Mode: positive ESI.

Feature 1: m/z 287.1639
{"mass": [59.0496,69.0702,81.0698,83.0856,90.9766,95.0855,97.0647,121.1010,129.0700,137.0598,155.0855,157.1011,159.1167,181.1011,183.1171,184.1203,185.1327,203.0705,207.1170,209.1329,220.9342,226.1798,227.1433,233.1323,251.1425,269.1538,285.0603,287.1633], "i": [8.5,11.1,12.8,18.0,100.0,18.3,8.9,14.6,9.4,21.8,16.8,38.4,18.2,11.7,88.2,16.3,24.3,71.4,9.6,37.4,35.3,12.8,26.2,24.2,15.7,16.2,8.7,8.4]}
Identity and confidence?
Ion formula probably C18H23O3+. Confidence 0.78. Observed at 241 s.
Candidates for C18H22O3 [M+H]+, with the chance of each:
  COc1cc(C=CC=CC(=O)CCC=C(C)C)ccc1O, p=0.22
  none of these, p=0.78
Peak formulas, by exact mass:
  59.0496 = C3H7O+
  69.0702 = C5H9+
  81.0698 = C6H9+
  83.0856 = C6H11+
  95.0855 = C7H11+
  97.0647 = C6H9O+
  121.1010 = C9H13+
  129.0700 = C10H9+
  137.0598 = C8H9O2+
  155.0855 = C12H11+
  157.1011 = C12H13+
  159.1167 = C12H15+
  181.1011 = C14H13+
  183.1171 = C14H15+
  185.1327 = C14H17+
  203.0705 = C12H11O3+
  207.1170 = C16H15+
  209.1329 = C16H17+
  227.1433 = C16H19O+
  233.1323 = C18H17+
  251.1425 = C18H19O+
  269.1538 = C18H21O2+
  287.1633 = precursor

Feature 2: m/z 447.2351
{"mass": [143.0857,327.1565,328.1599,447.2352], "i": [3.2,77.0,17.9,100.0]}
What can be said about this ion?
Tentatively pravastatin, CCC(C)C(=O)OC1CC(O)C=C2C=CC(C)C(CCC(O)CC(O)CC(=O)O)C21 (C23H36O7, [M+Na]+). Confidence 0.65. Observed at 219 s.
Candidates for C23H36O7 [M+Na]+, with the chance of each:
  pravastatin, CCC(C)C(=O)OC1CC(O)C=C2C=CC(C)C(CCC(O)CC(O)CC(=O)O)C21, p=0.65
  CCC(C)C(=O)OC1CC=CC2=CC(O)C(C)C(CCC(O)CC(O)CC(=O)O)C21, p=0.12
  CCC(O)CC(O)C(C(=O)O)C1C(C)C=CC2=CC(O)CC(OC(=O)C(C)CC)C21, p=0.04
  CCC(C)C(=O)OC1(O)CC(O)C=C2C=CC(C)C(CCCCC(O)CC(=O)O)C21, p=0.03
  none of these, p=0.16
Peak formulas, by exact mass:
  143.0857 = C11H11+
  327.1565 = C18H24NaO4+
  447.2352 = precursor

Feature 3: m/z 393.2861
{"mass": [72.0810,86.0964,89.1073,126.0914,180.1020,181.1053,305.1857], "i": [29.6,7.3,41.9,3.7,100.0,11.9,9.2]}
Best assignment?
Ion formula probably C21H37N4O3+. The call may need more than this one scan. Confidence 0.57. Observed at 160 s.
Candidates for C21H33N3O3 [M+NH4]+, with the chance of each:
  CC(C)(C)C(=O)Nc1cc(NC(=O)C(C)(C)C)cc(NC(=O)C(C)(C)C)c1, p=0.39
  none of these, p=0.61
Peak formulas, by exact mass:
  72.0810 = C4H10N+
  86.0964 = C5H12N+
  89.1073 = C4H13N2+
  180.1020 = C10H14NO2+
  305.1857 = C17H25N2O3+

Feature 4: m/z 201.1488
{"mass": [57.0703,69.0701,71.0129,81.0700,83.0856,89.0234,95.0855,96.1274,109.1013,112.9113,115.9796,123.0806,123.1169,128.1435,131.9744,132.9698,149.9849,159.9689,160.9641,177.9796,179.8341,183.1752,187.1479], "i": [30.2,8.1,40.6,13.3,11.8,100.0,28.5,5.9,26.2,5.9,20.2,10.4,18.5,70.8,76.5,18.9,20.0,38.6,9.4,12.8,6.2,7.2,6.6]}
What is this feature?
Ion C11H21O3+, likely [M+H]+ of C11H20O3; structure open. Confidence 0.75. Observed at 269 s.
Candidates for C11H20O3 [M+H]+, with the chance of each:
  octyl 3-oxopropanoate, CCCCCCCCOC(=O)CC=O, p=0.16
  none of these, p=0.84
Peak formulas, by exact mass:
  57.0703 = C4H9+
  69.0701 = C5H9+
  71.0129 = C3H3O2+
  81.0700 = C6H9+
  83.0856 = C6H11+
  89.0234 = C3H5O3+
  95.0855 = C7H11+
  109.1013 = C8H13+
  123.0806 = C8H11O+
  123.1169 = C9H15+

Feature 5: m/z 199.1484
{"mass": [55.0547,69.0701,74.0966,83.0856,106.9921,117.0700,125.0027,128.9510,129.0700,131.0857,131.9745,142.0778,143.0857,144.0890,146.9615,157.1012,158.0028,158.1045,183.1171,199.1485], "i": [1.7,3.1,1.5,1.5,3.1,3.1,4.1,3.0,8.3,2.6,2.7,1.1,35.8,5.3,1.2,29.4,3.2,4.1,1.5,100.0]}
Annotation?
Ion formula probably C15H19+. Confidence 0.59. Observed at 219 s.
Peak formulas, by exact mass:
  55.0547 = C4H7+
  69.0701 = C5H9+
  83.0856 = C6H11+
  117.0700 = C9H9+
  129.0700 = C10H9+
  131.0857 = C10H11+
  143.0857 = C11H11+
  157.1012 = C12H13+
  183.1171 = C14H15+
  199.1485 = precursor

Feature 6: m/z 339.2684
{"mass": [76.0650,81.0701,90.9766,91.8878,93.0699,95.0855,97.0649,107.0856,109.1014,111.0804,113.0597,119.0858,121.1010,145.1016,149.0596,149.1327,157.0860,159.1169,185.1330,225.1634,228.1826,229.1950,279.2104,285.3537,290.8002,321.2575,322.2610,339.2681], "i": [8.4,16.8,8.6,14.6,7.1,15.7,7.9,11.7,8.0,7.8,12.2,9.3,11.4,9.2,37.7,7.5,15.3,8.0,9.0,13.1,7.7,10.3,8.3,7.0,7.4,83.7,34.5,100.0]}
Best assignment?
Ion formula probably C24H35O+. Confidence 0.53. Observed at 260 s.
Candidates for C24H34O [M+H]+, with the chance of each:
  CC12CCC3C(CCC4CC(=C5C=CC=C5)CCC43C)C1CCC2O, p=0.14
  none of these, p=0.86
Peak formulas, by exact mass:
  81.0701 = C6H9+
  93.0699 = C7H9+
  95.0855 = C7H11+
  97.0649 = C6H9O+
  107.0856 = C8H11+
  109.1014 = C8H13+
  111.0804 = C7H11O+
  119.0858 = C9H11+
  121.1010 = C9H13+
  145.1016 = C11H13+
  149.1327 = C11H17+
  159.1169 = C12H15+
  185.1330 = C14H17+
  225.1634 = C17H21+
  229.1950 = C17H25+
  279.2104 = C21H27+
  321.2575 = C24H33+
  339.2681 = precursor

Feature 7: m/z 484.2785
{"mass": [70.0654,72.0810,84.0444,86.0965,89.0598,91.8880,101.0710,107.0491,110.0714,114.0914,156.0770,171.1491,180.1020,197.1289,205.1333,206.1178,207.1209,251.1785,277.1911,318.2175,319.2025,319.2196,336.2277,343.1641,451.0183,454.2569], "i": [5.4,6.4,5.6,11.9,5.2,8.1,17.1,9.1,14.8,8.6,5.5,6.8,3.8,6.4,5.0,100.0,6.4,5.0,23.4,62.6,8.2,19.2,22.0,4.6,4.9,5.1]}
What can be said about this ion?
Tentatively CC(=O)NCCCCN(CCCNC(=O)CCc1ccc(O)cc1)C(=O)CCc1ccc(O)cc1 (C27H37N3O5, [M+H]+). Confidence 0.63. Observed at 185 s.
Candidates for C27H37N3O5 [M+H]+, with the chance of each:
  CC(=O)NCCCCN(CCCNC(=O)CCc1ccc(O)cc1)C(=O)CCc1ccc(O)cc1, p=0.63
  none of these, p=0.37
Peak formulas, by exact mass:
  70.0654 = C4H8N+
  72.0810 = C4H10N+
  84.0444 = C4H6NO+
  86.0965 = C5H12N+
  101.0710 = C4H9N2O+
  107.0491 = C7H7O+
  110.0714 = C5H8N3+
  114.0914 = C6H12NO+
  156.0770 = C6H10N3O2+
  171.1491 = C9H19N2O+
  197.1289 = C10H17N2O2+
  205.1333 = C12H17N2O+
  206.1178 = C12H16NO2+
  277.1911 = C16H25N2O2+
  318.2175 = C18H28N3O2+
  319.2025 = C18H27N2O3+
  336.2277 = C18H30N3O3+

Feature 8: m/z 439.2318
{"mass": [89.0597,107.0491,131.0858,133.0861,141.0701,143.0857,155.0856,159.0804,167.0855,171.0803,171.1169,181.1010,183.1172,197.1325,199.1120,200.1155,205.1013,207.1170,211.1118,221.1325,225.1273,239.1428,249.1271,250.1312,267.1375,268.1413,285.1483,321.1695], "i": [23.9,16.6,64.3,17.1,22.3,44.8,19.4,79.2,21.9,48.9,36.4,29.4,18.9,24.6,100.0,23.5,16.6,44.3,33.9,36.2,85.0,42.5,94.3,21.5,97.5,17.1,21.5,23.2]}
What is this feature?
Fragments with one fitting formula: 171.1169 C13H15+, 155.0856 C12H11+, 143.0857 C11H11+, 141.0701 C11H9+, 133.0861 C6H13O3+, 131.0858 C10H11+, 107.0491 C7H7O+, 89.0597 C4H9O2+. Observed at 191 s.

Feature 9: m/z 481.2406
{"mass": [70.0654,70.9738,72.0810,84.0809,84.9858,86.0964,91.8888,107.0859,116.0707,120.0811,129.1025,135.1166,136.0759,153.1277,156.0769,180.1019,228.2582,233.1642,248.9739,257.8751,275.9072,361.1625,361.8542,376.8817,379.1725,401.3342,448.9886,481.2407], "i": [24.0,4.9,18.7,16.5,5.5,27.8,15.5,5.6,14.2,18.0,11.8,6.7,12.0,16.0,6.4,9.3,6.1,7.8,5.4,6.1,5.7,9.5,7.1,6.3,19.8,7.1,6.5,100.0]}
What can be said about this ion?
Fragments with one fitting formula: 156.0769 C6H10N3O2+, 153.1277 C10H17O+, 136.0759 C8H10NO+, 135.1166 C10H15+, 129.1025 C6H13N2O+, 120.0811 C8H10N+, 116.0707 C5H10NO2+, 107.0859 C8H11+, 86.0964 C5H12N+, 84.0809 C5H10N+, 72.0810 C4H10N+, 70.0654 C4H8N+. Tentative formulas, best first: C21H33N6O7+ 0.12. Observed at 160 s.

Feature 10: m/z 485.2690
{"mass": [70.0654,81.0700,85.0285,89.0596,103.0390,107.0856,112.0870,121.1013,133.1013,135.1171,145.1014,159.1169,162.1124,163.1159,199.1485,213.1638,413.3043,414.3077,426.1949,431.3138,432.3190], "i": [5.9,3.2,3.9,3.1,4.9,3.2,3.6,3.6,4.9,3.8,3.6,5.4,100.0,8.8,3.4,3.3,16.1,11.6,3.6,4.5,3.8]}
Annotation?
Fragments with one fitting formula: 162.1124 C7H16NO3+, 159.1169 C12H15+, 70.0654 C4H8N+. Observed at 259 s.

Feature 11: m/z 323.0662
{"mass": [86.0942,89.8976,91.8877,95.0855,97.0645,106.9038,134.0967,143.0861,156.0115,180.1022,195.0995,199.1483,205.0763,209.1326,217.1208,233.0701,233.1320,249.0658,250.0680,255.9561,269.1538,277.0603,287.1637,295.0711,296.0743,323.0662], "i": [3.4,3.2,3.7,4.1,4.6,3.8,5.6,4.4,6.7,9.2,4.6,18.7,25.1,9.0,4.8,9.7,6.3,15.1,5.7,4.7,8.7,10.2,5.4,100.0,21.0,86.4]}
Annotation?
Ion C17H11N2O5+, likely [M+H]+ of C17H10N2O5; structure open. Confidence 0.76. Observed at 222 s.
Peak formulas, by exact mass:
  205.0763 = C14H9N2+
  233.0701 = C15H9N2O+
  249.0658 = C15H9N2O2+
  277.0603 = C16H9N2O3+
  295.0711 = C16H11N2O4+
  323.0662 = precursor

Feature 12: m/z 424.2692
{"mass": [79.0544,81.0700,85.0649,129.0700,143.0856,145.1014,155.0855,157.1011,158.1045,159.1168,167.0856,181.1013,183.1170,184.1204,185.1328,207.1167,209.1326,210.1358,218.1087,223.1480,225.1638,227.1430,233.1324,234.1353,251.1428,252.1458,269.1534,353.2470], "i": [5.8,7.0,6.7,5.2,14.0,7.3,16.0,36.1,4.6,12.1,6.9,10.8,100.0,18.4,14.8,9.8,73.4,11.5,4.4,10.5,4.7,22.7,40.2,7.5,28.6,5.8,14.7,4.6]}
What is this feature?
Tentatively pravastatin lactone, CCC(C)C(=O)OC1CC(O)C=C2C=CC(C)C(CCC3CC(O)CC(=O)O3)C21 or a related isomer (C23H34O6, [M+NH4]+). Confidence 0.51. Observed at 239 s.
Candidates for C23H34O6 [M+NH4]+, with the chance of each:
  pravastatin lactone, CCC(C)C(=O)OC1CC(O)C=C2C=CC(C)C(CCC3CC(O)CC(=O)O3)C21, p=0.11
  CC(C)CC(=O)OC1CC(O)C=C2C=CC(C)C(CCC3CC(O)CC(=O)O3)C21, p=0.06
  CCC(C)C(=O)OC1CC(O)C=C2C=CC(C)C(CCC(O)CC=CC(=O)O)C21, p=0.03
  CCC(C)C(=O)OC1CC=CC2=CC(O)C(C)C(CCC3CC(O)CC(=O)O3)C21, p=0.03
  none of these, p=0.77
Peak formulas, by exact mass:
  79.0544 = C6H7+
  81.0700 = C6H9+
  85.0649 = C5H9O+
  129.0700 = C10H9+
  143.0856 = C11H11+
  145.1014 = C11H13+
  155.0855 = C12H11+
  157.1011 = C12H13+
  159.1168 = C12H15+
  167.0856 = C13H11+
  181.1013 = C14H13+
  183.1170 = C14H15+
  185.1328 = C14H17+
  207.1167 = C16H15+
  209.1326 = C16H17+
  223.1480 = C17H19+
  225.1638 = C17H21+
  227.1430 = C16H19O+
  233.1324 = C18H17+

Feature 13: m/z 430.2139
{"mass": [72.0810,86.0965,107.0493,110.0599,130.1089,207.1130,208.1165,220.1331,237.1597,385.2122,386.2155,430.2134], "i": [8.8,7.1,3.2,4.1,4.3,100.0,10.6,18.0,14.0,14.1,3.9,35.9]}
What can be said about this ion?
Fragments with one fitting formula: 86.0965 C5H12N+, 72.0810 C4H10N+. Observed at 179 s.

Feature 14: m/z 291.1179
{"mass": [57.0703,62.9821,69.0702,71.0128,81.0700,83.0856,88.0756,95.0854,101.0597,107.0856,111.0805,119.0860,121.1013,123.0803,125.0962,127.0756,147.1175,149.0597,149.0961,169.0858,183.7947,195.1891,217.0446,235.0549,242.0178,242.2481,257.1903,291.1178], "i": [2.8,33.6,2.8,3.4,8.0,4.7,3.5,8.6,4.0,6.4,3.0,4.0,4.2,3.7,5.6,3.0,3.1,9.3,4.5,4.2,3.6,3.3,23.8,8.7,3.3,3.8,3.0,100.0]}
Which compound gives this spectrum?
Mass differences fit C4H8 to 235.0549. Fragments with one fitting formula: 149.0961 C10H13O+, 127.0756 C7H11O2+, 125.0962 C8H13O+, 123.0803 C8H11O+, 121.1013 C9H13+, 119.0860 C9H11+, 111.0805 C7H11O+, 107.0856 C8H11+, 101.0597 C5H9O2+, 95.0854 C7H11+, 88.0756 C4H10NO+, 83.0856 C6H11+, 81.0700 C6H9+, 71.0128 C3H3O2+, 69.0702 C5H9+, 57.0703 C4H9+. Observed at 270 s.

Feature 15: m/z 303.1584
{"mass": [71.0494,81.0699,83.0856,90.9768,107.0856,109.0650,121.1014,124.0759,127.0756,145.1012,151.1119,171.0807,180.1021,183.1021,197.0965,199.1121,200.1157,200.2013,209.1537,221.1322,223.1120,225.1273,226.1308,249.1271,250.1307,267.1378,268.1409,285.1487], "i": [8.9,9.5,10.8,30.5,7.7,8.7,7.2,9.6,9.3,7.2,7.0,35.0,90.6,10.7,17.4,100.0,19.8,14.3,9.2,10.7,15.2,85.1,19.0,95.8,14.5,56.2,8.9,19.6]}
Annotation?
Mass differences fit H2O to 285.1487, 2 H2O to 267.1378, 3 H2O to 249.1271. Fragments with one fitting formula: 151.1119 C10H15O+, 145.1012 C11H13+, 127.0756 C7H11O2+, 124.0759 C7H10NO+, 121.1014 C9H13+, 109.0650 C7H9O+, 107.0856 C8H11+, 83.0856 C6H11+, 81.0699 C6H9+, 71.0494 C4H7O+. Observed at 207 s.

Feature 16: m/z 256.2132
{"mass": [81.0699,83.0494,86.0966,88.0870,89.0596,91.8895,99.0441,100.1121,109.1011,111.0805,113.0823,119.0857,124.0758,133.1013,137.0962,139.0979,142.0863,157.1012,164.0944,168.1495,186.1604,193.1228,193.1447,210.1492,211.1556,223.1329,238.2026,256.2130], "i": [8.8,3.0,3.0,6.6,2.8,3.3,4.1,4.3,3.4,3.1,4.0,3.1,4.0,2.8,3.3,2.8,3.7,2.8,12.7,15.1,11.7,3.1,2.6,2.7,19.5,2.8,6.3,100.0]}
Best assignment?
Mass differences fit H2O to 238.2026, C2H7N to 211.1556. Tentative formulas, best first: C12H26N5O+ 0.83. If right, neutral C12H25N5O, [M+H]+. If C12H26N5O+: main product ions: 238.2026 C12H24N5+, 211.1556 C10H19N4O+, 193.1447 C10H17N4+, 186.1604 C9H20N3O+, 168.1495 C9H18N3+, 139.0979 C6H11N4+, 137.0962 C9H13O+, 124.0758 C7H10NO+, 119.0857 C9H11+, 113.0823 C4H9N4+, 111.0805 C7H11O+, 109.1011 C8H13+, 100.1121 C6H14N+, 88.0870 C3H10N3+, 86.0966 C5H12N+, 83.0494 C5H7O+, 81.0699 C6H9+. Observed at 173 s.

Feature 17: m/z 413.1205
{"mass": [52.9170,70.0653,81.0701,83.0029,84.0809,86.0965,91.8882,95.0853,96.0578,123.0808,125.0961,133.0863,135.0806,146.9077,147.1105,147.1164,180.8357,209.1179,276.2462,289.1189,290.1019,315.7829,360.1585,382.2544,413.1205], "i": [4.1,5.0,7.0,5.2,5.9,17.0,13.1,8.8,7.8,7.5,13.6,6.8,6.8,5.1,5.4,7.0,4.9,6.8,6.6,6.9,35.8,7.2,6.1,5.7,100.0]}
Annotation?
Fragments with one fitting formula: 147.1164 C11H15+, 135.0806 C9H11O+, 133.0863 C6H13O3+, 125.0961 C8H13O+, 123.0808 C8H11O+, 95.0853 C7H11+, 86.0965 C5H12N+, 84.0809 C5H10N+, 81.0701 C6H9+, 70.0653 C4H8N+. Observed at 198 s.

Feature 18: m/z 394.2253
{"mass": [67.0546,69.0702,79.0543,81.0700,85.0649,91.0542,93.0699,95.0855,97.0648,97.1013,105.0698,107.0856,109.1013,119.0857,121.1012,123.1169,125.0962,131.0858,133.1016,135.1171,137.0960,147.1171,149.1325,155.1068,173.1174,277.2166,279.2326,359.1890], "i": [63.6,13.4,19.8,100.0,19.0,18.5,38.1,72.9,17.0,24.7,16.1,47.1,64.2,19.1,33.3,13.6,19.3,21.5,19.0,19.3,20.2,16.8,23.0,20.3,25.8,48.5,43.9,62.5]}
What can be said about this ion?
Ion C18H36NO6S+, likely [M+NH4]+ of C18H32O6S; structure open. Confidence 0.89. Observed at 241 s.
Peak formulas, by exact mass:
  67.0546 = C5H7+
  69.0702 = C5H9+
  79.0543 = C6H7+
  81.0700 = C6H9+
  85.0649 = C5H9O+
  91.0542 = C7H7+
  93.0699 = C7H9+
  95.0855 = C7H11+
  97.0648 = C6H9O+
  97.1013 = C7H13+
  105.0698 = C8H9+
  107.0856 = C8H11+
  109.1013 = C8H13+
  119.0857 = C9H11+
  121.1012 = C9H13+
  123.1169 = C9H15+
  125.0962 = C8H13O+
  131.0858 = C10H11+
  133.1016 = C10H13+
  135.1171 = C10H15+
  137.0960 = C9H13O+
  147.1171 = C11H15+
  149.1325 = C11H17+
  155.1068 = C9H15O2+
  173.1174 = C9H17O3+
  359.1890 = C18H31O5S+

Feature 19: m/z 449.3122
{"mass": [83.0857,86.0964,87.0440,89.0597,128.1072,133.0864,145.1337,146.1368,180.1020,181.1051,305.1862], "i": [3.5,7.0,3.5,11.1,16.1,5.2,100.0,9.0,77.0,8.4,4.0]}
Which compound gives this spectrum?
Tentative formulas, best first: C24H41N4O4+ 0.51. If right, neutral C24H40N4O4, [M+H]+. If C24H41N4O4+: main product ions: 305.1862 C17H25N2O3+, 180.1020 C10H14NO2+, 145.1337 C7H17N2O+, 128.1072 C7H14NO+, 86.0964 C5H12N+. Observed at 187 s.

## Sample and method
Sample origin: Homo sapiens
MS platform: Q Exactive
Study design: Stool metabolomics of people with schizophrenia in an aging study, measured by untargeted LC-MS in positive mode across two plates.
Clinical group: schizophrenia
Material: stool
Method: positive mode, Q Exactive
Project: Schizophrenia and aging study
MassIVE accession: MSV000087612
